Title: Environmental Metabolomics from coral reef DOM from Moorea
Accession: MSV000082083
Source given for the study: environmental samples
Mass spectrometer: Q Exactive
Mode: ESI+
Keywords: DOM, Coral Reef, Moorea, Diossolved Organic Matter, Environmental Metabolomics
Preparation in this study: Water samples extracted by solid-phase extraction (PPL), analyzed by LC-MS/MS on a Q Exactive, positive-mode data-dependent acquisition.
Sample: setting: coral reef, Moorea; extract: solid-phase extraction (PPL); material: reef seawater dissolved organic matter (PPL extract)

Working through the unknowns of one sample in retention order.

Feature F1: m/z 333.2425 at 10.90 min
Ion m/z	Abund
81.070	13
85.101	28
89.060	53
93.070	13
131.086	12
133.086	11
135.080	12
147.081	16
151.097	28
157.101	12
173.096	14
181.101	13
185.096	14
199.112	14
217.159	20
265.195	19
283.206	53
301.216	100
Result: C21H33O3+; most likely C21H32O3 as [M+H]+. No structure assigned.
Candidates, with the chance of each: CCCCCCC=CC1=C(CC=CCCCC(=O)OC)C(=O)CC1 as [M+H]+ (in silico) 0.05; CCCCCC=CC=C1C(=O)C=CC1CCCCCCC(=O)OC as [M+H]+ 0.04; Prostaglandin A1 methyl ester, CCCCCC(O)C=CC1C=CC(=O)C1CCCCCCC(=O)OC as [M+H-H2O]+ 0.03; something else 0.88
Peak formulas, by exact mass: 81.070 C6H9+; 85.101 C6H13+; 93.070 C7H9+; 131.086 C10H11+; 135.080 C9H11O+; 147.081 C10H11O+; 157.101 C12H13+; 173.096 C12H13O+; 181.101 C14H13+; 217.159 C15H21O+; 265.195 C20H25+; 283.206 C20H27O+; 301.216 C20H29O2+

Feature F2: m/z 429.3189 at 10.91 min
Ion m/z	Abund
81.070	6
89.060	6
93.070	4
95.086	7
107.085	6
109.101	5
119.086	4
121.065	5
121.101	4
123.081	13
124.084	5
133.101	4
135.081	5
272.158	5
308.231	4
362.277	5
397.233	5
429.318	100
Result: C22H46NaO6+; most likely C22H46O6 as [M+Na]+. No structure assigned. This ion alone may not settle the call.
Peak formulas, by exact mass: 81.070 C6H9+; 93.070 C7H9+; 95.086 C7H11+; 107.085 C8H11+; 109.101 C8H13+; 119.086 C9H11+; 121.065 C8H9O+; 121.101 C9H13+; 123.081 C8H11O+; 133.101 C10H13+; 135.081 C9H11O+; 429.318 C22H46NaO6+ precursor

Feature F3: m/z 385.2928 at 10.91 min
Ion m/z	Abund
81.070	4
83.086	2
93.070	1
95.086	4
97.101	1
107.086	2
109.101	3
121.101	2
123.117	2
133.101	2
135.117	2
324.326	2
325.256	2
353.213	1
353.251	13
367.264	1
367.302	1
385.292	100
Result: The ion is C20H42NaO5+. Class: Organooxygen compounds. This ion alone may not settle the call.
Peak formulas, by exact mass: 81.070 C6H9+; 83.086 C6H11+; 93.070 C7H9+; 95.086 C7H11+; 97.101 C7H13+; 107.086 C8H11+; 109.101 C8H13+; 121.101 C9H13+; 123.117 C9H15+; 133.101 C10H13+; 135.117 C10H15+; 385.292 C20H42NaO5+ precursor

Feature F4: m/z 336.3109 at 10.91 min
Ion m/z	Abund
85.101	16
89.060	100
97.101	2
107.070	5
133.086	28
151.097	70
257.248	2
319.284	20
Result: [M+NH4]+ of C18H38O4; probably Triethylene Glycol Monododecyl Ether, CCCCCCCCCCCCOCCOCCOCCO or a near isomer.
Candidates for C18H38O4 [M+NH4]+, with the chance of each: Triethylene Glycol Monododecyl Ether, CCCCCCCCCCCCOCCOCCOCCO 0.72; 2-[2-[2-(10-methylundecoxy)ethoxy]ethoxy]ethanol, CC(C)CCCCCCCCCOCCOCCOCCO 0.06; 2-[2-[2-(3-methylundecoxy)ethoxy]ethoxy]ethanol, CCCCCCCCC(C)CCOCCOCCOCCO 0.05; 2-[2-[2-(9-methylundecoxy)ethoxy]ethoxy]ethanol, CCC(C)CCCCCCCCOCCOCCOCCO 0.04; 2-[2-[2-(5-methylundecoxy)ethoxy]ethoxy]ethanol, CCCCCCC(C)CCCCOCCOCCOCCO 0.03; something else 0.10
Peak formulas, by exact mass: 85.101 C6H13+; 107.070 C4H11O3+; 151.097 C6H15O4+; 319.284 C18H39O4+

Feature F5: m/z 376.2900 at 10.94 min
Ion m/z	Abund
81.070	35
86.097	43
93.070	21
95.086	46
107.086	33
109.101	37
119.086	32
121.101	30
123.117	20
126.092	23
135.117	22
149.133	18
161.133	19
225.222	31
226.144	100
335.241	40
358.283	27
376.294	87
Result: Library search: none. No formula scored well. Low-mass fragments fit 161.133 C12H17+, 149.133 C11H17+, 135.117 C10H15+, 126.092 C7H12NO+, 123.117 C9H15+, 121.101 C9H13+, 119.086 C9H11+, 109.101 C8H13+, 107.086 C8H11+, 95.086 C7H11+, 93.070 C7H9+, 86.097 C5H12N+, 81.070 C6H9+. Commonly read as 86.097 (leucine or isoleucine immonium), though other structures fit.

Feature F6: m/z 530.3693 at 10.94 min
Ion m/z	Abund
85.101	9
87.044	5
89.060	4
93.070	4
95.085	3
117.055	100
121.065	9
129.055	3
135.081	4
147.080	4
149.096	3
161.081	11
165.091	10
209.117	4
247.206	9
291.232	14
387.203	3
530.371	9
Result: [M+NH4]+ of C28H48O8; a weak lead is CCCCCCCCCc1ccc(OCCOCCOCCOCCOCCOCC(=O)OC)cc1 or something close to it.
Candidates for C28H48O8 [M+NH4]+, with the chance of each: CCCCCCCCCc1ccc(OCCOCCOCCOCCOCCOCC(=O)OC)cc1 0.27; CCCCCCC(C)(C)c1ccc(OCCOCCOCCOCCOCCOCC(=O)OC)cc1 (in silico) 0.09; something else 0.64
Peak formulas, by exact mass: 85.101 C6H13+; 87.044 C4H7O2+; 117.055 C5H9O3+; 121.065 C8H9O+; 147.080 C10H11O+; 161.081 C7H13O4+; 165.091 C10H13O2+; 247.206 C17H27O+; 291.232 C19H31O2+; 530.371 C28H52NO8+ precursor

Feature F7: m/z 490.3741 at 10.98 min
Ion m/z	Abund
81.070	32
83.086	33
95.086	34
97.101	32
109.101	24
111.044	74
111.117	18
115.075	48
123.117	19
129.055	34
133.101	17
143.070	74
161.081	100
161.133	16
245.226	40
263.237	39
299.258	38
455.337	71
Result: [M+NH4]+ of C26H48O7; a weak lead is CCCCCCCCC(O)C(CCCCCCCC(=O)OCC)OC(=O)CCCCC(=O)O or something close to it.
Peak formulas, by exact mass: 81.070 C6H9+; 83.086 C6H11+; 95.086 C7H11+; 97.101 C7H13+; 109.101 C8H13+; 111.044 C6H7O2+; 111.117 C8H15+; 115.075 C6H11O2+; 123.117 C9H15+; 129.055 C6H9O3+; 133.101 C10H13+; 143.070 C7H11O3+; 161.081 C7H13O4+; 161.133 C12H17+; 245.226 C18H29+; 263.237 C18H31O+; 299.258 C18H35O3+; 455.337 C26H47O6+

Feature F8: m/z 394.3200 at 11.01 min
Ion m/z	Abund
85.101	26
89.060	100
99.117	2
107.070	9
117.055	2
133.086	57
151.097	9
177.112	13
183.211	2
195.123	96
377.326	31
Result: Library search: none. No formula scored well. Low-mass fragments fit 151.097 C6H15O4+, 133.086 C6H13O3+, 107.070 C4H11O3+, 89.060 C4H9O2+, 85.101 C6H13+. Commonly read as 133.086 (polyethylene glycol unit), 89.060 (polyethylene glycol unit), though other structures fit.

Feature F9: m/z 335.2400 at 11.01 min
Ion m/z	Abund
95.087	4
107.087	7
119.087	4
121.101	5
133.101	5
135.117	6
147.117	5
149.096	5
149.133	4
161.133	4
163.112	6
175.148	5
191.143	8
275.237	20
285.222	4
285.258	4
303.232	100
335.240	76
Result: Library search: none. No formula scored well. Low-mass fragments fit 163.112 C11H15O+, 147.117 C11H15+, 135.117 C10H15+.

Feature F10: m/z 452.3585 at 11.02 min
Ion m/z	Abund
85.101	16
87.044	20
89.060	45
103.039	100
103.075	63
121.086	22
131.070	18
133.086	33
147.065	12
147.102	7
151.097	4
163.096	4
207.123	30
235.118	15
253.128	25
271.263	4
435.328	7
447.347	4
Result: [M+NH4]+ of C23H46O7; a weak lead is CCCCCCCCCCCCCOCCOCCOCCOCCOCC(=O)O or something close to it. Class: Carboxylic acids and derivatives.
Candidates for C23H46O7 [M+NH4]+, with the chance of each: CCCCCCCCCCCCCOCCOCCOCCOCCOCC(=O)O 0.57; something else 0.43
Peak formulas, by exact mass: 85.101 C6H13+; 87.044 C4H7O2+; 89.060 C4H9O2+; 103.039 C4H7O3+; 103.075 C5H11O2+; 121.086 C5H13O3+; 131.070 C6H11O3+; 133.086 C6H13O3+; 147.065 C6H11O4+; 147.102 C7H15O3+; 163.096 C7H15O4+; 207.123 C9H19O5+; 235.118 C10H19O6+; 253.128 C10H21O7+; 271.263 C17H35O2+

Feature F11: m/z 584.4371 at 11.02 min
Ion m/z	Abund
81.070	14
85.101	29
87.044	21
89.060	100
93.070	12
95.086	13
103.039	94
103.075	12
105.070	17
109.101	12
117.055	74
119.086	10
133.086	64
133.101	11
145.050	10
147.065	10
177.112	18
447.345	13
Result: C29H62NO10+; most likely C29H58O10 as [M+NH4]+. No structure assigned. Class: Carboxylic acids and derivatives.
Candidates for C29H58O10 [M+NH4]+, with the chance of each: CCCCCCCCCCCCCOCCOCCOCCOCCOCCOCCOCCOCC(=O)O 0.41; something else 0.59
Peak formulas, by exact mass: 81.070 C6H9+; 85.101 C6H13+; 87.044 C4H7O2+; 89.060 C4H9O2+; 93.070 C7H9+; 95.086 C7H11+; 103.039 C4H7O3+; 103.075 C5H11O2+; 105.070 C8H9+; 109.101 C8H13+; 117.055 C5H9O3+; 119.086 C9H11+; 133.086 C6H13O3+; 133.101 C10H13+; 145.050 C6H9O4+; 147.065 C6H11O4+; 177.112 C8H17O4+

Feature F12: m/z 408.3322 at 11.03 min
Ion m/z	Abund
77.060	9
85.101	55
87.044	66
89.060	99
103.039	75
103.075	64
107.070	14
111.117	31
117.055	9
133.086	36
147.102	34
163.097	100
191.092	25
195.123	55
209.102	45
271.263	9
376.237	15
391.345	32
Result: C21H46NO6+; most likely C21H42O6 as [M+NH4]+. No structure assigned.
Candidates for C21H42O6 [M+NH4]+, with the chance of each: 2-[2-[2-(2-tridecoxyethoxy)ethoxy]ethoxy]acetic acid, CCCCCCCCCCCCCOCCOCCOCCOCC(=O)O 0.13; something else 0.87
Peak formulas, by exact mass: 77.060 C3H9O2+; 85.101 C6H13+; 87.044 C4H7O2+; 103.039 C4H7O3+; 103.075 C5H11O2+; 107.070 C4H11O3+; 111.117 C8H15+; 117.055 C5H9O3+; 147.102 C7H15O3+; 163.097 C7H15O4+; 191.092 C8H15O5+; 195.123 C8H19O5+; 209.102 C8H17O6+; 271.263 C17H35O2+

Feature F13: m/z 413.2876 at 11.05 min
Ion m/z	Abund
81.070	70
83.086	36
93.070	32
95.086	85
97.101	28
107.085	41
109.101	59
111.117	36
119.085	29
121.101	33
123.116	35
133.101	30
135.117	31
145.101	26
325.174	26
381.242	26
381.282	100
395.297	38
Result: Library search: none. No formula scored well. Low-mass fragments fit 145.101 C11H13+, 135.117 C10H15+, 133.101 C10H13+, 123.116 C9H15+, 121.101 C9H13+, 119.085 C9H11+, 111.117 C8H15+, 109.101 C8H13+, 107.085 C8H11+, 97.101 C7H13+, 95.086 C7H11+, 93.070 C7H9+, 83.086 C6H11+, 81.070 C6H9+.

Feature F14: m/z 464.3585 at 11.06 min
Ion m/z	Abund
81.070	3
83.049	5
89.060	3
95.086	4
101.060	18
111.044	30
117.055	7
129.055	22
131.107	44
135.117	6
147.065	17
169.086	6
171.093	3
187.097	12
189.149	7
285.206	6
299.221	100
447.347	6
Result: C24H50NO7+; most likely C24H46O7 as [M+NH4]+. No structure assigned.
Peak formulas, by exact mass: 83.049 C5H7O+; 95.086 C7H11+; 101.060 C5H9O2+; 111.044 C6H7O2+; 117.055 C5H9O3+; 129.055 C6H9O3+; 131.107 C7H15O2+; 135.117 C10H15+; 147.065 C6H11O4+; 169.086 C9H13O3+; 187.097 C9H15O4+; 189.149 C10H21O3+

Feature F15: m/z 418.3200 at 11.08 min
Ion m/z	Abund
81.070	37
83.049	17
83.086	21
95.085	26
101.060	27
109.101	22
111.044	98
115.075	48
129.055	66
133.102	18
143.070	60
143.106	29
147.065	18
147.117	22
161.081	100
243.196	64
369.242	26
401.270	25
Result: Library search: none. No formula scored well. Low-mass fragments fit 161.081 C7H13O4+, 147.117 C11H15+, 147.065 C6H11O4+, 143.070 C7H11O3+, 133.102 C10H13+, 129.055 C6H9O3+, 115.075 C6H11O2+, 111.044 C6H7O2+, 109.101 C8H13+, 101.060 C5H9O2+, 95.085 C7H11+, 83.086 C6H11+, 83.049 C5H7O+, 81.070 C6H9+.

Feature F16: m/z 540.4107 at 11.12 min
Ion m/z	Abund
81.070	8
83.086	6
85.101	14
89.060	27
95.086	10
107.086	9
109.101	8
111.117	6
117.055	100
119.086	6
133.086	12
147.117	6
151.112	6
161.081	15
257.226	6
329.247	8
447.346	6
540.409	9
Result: [M+NH4]+ of C27H54O9; a weak lead is CCCCCCCCCCCCOCCOCCOCCOCCOCCOCCOCC(=O)OC or something close to it. Class: Carboxylic acids and derivatives.
Candidates for C27H54O9 [M+NH4]+, with the chance of each: CCCCCCCCCCCCOCCOCCOCCOCCOCCOCCOCC(=O)OC 0.51; something else 0.49
Peak formulas, by exact mass: 81.070 C6H9+; 83.086 C6H11+; 85.101 C6H13+; 89.060 C4H9O2+; 95.086 C7H11+; 107.086 C8H11+; 109.101 C8H13+; 111.117 C8H15+; 117.055 C5H9O3+; 119.086 C9H11+; 133.086 C6H13O3+; 147.117 C11H15+; 151.112 C10H15O+; 161.081 C7H13O4+; 257.226 C19H29+; 540.409 C27H58NO9+ precursor

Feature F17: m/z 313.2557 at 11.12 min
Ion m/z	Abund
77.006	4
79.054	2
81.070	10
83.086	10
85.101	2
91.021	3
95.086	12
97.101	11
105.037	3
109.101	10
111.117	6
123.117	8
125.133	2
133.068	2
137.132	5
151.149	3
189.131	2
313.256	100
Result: Ion formula probably C19H37OS+.
Peak formulas, by exact mass: 77.006 C2H5OS+; 79.054 C6H7+; 81.070 C6H9+; 83.086 C6H11+; 85.101 C6H13+; 91.021 C3H7OS+; 95.086 C7H11+; 97.101 C7H13+; 105.037 C4H9OS+; 109.101 C8H13+; 111.117 C8H15+; 123.117 C9H15+; 125.133 C9H17+; 133.068 C6H13OS+; 137.132 C10H17+; 151.149 C11H19+; 189.131 C10H21OS+; 313.256 C19H37OS+ precursor

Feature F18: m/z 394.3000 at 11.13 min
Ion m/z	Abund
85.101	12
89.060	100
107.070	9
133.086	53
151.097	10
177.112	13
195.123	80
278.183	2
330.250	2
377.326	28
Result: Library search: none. No formula scored well. Low-mass fragments fit 151.097 C6H15O4+, 133.086 C6H13O3+, 107.070 C4H11O3+, 89.060 C4H9O2+, 85.101 C6H13+. Commonly read as 133.086 (polyethylene glycol unit), 89.060 (polyethylene glycol unit), though other structures fit.

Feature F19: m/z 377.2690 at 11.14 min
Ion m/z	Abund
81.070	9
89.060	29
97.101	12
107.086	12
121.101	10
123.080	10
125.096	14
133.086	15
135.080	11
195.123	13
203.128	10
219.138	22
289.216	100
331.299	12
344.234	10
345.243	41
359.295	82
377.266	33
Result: Ion formula probably C23H37O4+. This ion alone may not settle the call.
Peak formulas, by exact mass: 81.070 C6H9+; 97.101 C7H13+; 107.086 C8H11+; 121.101 C9H13+; 123.080 C8H11O+; 125.096 C8H13O+; 135.080 C9H11O+; 203.128 C10H19O4+; 219.138 C14H19O2+; 289.216 C19H29O2+; 344.234 C22H32O3+•; 345.243 C22H33O3+; 377.266 C23H37O4+ precursor

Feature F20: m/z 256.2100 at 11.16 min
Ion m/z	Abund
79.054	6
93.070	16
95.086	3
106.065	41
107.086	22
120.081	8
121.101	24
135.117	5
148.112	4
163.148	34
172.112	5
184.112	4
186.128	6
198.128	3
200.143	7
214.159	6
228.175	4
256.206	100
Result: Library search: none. Candidate ion formulas, none certain: C15H30NS+ 0.40. Low-mass fragments fit 95.086 C7H11+.

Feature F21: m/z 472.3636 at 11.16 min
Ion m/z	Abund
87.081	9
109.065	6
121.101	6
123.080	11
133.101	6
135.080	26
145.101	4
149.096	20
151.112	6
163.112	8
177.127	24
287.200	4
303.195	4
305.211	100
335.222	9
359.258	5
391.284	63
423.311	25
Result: Ion formula probably C26H50NO6+.
Peak formulas, by exact mass: 87.081 C5H11O+; 109.065 C7H9O+; 121.101 C9H13+; 123.080 C8H11O+; 133.101 C10H13+; 135.080 C9H11O+; 145.101 C11H13+; 149.096 C10H13O+; 151.112 C10H15O+; 163.112 C11H15O+; 177.127 C12H17O+; 359.258 C23H35O3+; 391.284 C24H39O4+; 423.311 C25H43O5+

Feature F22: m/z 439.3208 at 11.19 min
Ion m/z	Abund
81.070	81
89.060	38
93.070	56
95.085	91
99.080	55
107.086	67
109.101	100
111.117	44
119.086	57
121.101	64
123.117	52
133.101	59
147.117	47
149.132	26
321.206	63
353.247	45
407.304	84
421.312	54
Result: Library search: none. No formula scored well. Low-mass fragments fit 149.132 C11H17+, 147.117 C11H15+, 133.101 C10H13+, 123.117 C9H15+, 121.101 C9H13+, 119.086 C9H11+, 111.117 C8H15+, 109.101 C8H13+, 107.086 C8H11+, 99.080 C6H11O+, 95.085 C7H11+, 93.070 C7H9+, 89.060 C4H9O2+, 81.070 C6H9+. Commonly read as 89.060 (polyethylene glycol unit), though other structures fit.

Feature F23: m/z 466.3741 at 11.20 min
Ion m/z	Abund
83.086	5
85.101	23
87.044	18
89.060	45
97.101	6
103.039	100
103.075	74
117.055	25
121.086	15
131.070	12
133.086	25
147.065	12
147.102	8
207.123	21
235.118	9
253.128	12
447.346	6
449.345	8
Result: Ion formula probably C24H52NO7+.
Candidates for C24H48O7 [M+NH4]+, with the chance of each: CCCCCCCCCCCCCCOCCOCCOCCOCCOCC(=O)O 0.31; something else 0.69
Peak formulas, by exact mass: 83.086 C6H11+; 85.101 C6H13+; 87.044 C4H7O2+; 97.101 C7H13+; 103.039 C4H7O3+; 103.075 C5H11O2+; 117.055 C5H9O3+; 121.086 C5H13O3+; 131.070 C6H11O3+; 147.065 C6H11O4+; 147.102 C7H15O3+; 207.123 C9H19O5+; 235.118 C10H19O6+; 253.128 C10H21O7+

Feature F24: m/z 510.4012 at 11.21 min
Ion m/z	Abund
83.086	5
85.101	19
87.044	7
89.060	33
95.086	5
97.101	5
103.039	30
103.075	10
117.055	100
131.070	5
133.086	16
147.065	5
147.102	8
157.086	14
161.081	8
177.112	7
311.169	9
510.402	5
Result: [M+NH4]+ of C26H52O8; a weak lead is CCCCCCCCCCCCCOCCOCCOCCOCCOCCOCC(=O)OC or something close to it. Class: Carboxylic acids and derivatives.
Candidates for C26H52O8 [M+NH4]+, with the chance of each: CCCCCCCCCCCCCOCCOCCOCCOCCOCCOCC(=O)OC 0.55; CCCCCCCCCCCCCOCCOCCOCCOCCOCCOCCC(=O)O 0.07; something else 0.38
Peak formulas, by exact mass: 83.086 C6H11+; 85.101 C6H13+; 87.044 C4H7O2+; 89.060 C4H9O2+; 95.086 C7H11+; 97.101 C7H13+; 103.039 C4H7O3+; 103.075 C5H11O2+; 117.055 C5H9O3+; 131.070 C6H11O3+; 133.086 C6H13O3+; 147.065 C6H11O4+; 147.102 C7H15O3+; 157.086 C8H13O3+; 161.081 C7H13O4+; 177.112 C8H17O4+; 311.169 C13H27O8+; 510.402 C26H56NO8+ precursor

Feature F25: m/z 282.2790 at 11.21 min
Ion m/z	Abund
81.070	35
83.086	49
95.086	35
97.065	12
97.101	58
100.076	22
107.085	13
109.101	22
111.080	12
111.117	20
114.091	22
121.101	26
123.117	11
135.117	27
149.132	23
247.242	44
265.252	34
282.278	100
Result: Tentatively the lipid FA 18:1 amide (C18H35NO, [M+H]+).
Peak formulas, by exact mass: 81.070 C6H9+; 83.086 C6H11+; 95.086 C7H11+; 97.065 C6H9O+; 97.101 C7H13+; 100.076 C5H10NO+; 107.085 C8H11+; 109.101 C8H13+; 111.080 C7H11O+; 111.117 C8H15+; 114.091 C6H12NO+; 121.101 C9H13+; 123.117 C9H15+; 135.117 C10H15+; 149.132 C11H17+; 247.242 C18H31+; 265.252 C18H33O+; 282.278 C18H36NO+ precursor
